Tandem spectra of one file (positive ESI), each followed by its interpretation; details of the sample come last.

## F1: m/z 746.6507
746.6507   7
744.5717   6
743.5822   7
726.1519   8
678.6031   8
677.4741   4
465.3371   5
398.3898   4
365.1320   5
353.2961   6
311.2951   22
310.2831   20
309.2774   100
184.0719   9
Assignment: Ion formula probably C43H88NO8+. Another ion of the same compound would help confirm this. Confidence 0.50. Eluted at 10.8 min.
Fragment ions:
746.6507 precursor
678.6031 C42H80NO5+
311.2951 C20H39O2+
309.2774 C20H37O2+

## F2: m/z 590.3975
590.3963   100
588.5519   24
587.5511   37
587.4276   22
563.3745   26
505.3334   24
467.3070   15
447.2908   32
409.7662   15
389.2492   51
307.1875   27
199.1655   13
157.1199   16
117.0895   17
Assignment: No annotation. Eluted at 10.7 min.

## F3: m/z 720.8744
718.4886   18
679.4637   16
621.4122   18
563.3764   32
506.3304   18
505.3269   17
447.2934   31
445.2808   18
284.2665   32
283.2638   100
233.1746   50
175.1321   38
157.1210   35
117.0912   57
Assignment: By mass alone: 117.0912 C6H13O2+. Eluted at 10.5 min.

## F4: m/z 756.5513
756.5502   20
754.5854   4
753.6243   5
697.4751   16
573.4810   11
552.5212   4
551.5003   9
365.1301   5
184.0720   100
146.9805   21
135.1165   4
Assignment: C42H79NO8P+; most likely C42H78NO8P as [M+H]+. No structure assigned. Class: Glycerophospholipids. Confidence 0.74. Eluted at 10.5 min.
Fragment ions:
756.5502 precursor
697.4751 C39H70O8P+
551.5003 C35H67O4+
184.0720 C5H15NO4P+
135.1165 C10H15+

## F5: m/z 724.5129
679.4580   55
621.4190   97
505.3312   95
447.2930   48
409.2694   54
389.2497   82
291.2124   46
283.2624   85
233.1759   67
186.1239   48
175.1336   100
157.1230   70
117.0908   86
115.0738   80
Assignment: Mass differences fit C2H7N to 679.4580. By mass alone: 117.0908 C6H13O2+. Eluted at 10.5 min.

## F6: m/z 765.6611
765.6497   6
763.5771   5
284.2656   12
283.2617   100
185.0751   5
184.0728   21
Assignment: Ion formula probably C43H90NO9+. The selected precursor is its M+1 isotope peak. Confidence 0.71. Eluted at 10.6 min.

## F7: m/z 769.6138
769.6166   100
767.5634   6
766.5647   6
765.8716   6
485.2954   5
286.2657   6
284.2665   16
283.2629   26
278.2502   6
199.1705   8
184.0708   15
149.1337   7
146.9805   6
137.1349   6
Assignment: Not annotated. Eluted at 10.5 min.

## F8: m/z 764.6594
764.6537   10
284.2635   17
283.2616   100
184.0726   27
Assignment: Tentatively CCCCCCCCCCCCCCCC(=O)OCCOCCOCCOCCOCCOCCOCCOCCCCCCCCCCCCC or a related isomer (C43H86O9, [M+NH4]+). Confidence 0.52. Eluted at 10.7 min.
Possible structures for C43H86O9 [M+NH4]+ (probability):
0.52 CCCCCCCCCCCCCCCC(=O)OCCOCCOCCOCCOCCOCCOCCOCCCCCCCCCCCCC
0.48 other
Fragment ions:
764.6537 precursor
283.2616 C18H35O2+
184.0726 C9H12O4+•

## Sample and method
Source: Homo sapiens
Instrument: maXis
Study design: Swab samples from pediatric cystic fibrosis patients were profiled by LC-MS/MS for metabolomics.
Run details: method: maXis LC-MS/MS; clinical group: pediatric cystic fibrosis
Dataset: Pediatric CF samples
Keywords: Cystic fibrosis, pediatric
